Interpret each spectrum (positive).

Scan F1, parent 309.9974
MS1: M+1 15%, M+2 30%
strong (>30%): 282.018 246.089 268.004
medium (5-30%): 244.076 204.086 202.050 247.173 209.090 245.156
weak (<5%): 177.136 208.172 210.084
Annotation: Reads as inorganic or metal-containing ion. This scan alone may not settle the call. Confidence 0.78. tR 131 s. Collision energy 35.

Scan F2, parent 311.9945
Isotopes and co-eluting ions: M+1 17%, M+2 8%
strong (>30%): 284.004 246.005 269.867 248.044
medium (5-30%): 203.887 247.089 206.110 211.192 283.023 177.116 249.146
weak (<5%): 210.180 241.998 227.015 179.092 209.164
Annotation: Reads as inorganic or metal-containing ion. This scan alone may not settle the call. Confidence 0.78. tR 132 s. Collision energy 35.

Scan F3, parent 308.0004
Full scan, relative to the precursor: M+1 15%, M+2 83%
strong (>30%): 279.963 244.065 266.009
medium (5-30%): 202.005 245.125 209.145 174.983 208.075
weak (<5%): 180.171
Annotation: Reads as inorganic or metal-containing ion. This scan alone may not settle the call. Confidence 0.78. tR 132 s. Collision energy 35.

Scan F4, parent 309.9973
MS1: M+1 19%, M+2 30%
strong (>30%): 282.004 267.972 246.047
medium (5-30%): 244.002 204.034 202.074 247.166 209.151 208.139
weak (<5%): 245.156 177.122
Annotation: Reads as inorganic or metal-containing ion. This scan alone may not settle the call. Confidence 0.78. tR 133 s. Collision energy 35.

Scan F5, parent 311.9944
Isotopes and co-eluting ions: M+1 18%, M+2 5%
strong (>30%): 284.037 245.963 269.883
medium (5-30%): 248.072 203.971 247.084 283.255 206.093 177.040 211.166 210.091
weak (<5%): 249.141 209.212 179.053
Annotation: Reads as inorganic or metal-containing ion. This scan alone may not settle the call. Confidence 0.78. tR 133 s. Collision energy 35.

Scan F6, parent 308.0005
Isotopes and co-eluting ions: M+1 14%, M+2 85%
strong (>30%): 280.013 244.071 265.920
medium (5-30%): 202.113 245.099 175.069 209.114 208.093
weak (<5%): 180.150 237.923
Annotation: Reads as inorganic or metal-containing ion. This scan alone may not settle the call. Confidence 0.78. tR 134 s. Collision energy 35.

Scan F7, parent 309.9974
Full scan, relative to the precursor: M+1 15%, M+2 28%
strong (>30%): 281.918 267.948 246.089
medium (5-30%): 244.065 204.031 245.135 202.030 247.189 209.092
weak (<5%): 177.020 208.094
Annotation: Reads as inorganic or metal-containing ion. This scan alone may not settle the call. Confidence 0.78. tR 134 s. Collision energy 35.

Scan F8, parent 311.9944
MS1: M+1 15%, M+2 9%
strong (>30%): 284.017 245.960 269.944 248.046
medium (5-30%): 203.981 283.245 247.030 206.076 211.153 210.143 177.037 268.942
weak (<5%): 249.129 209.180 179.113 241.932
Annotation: Reads as inorganic or metal-containing ion. This scan alone may not settle the call. Confidence 0.78. tR 135 s. Collision energy 35.

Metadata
Source given for the study: Brassica oleracea var. capitata
Instrument: LTQ-FT (Thermo Fisher Scientific)
Run details: cultivar: YR Tenkuu; tissue: leaf; organism: Brassica oleracea var. capitata
Dataset: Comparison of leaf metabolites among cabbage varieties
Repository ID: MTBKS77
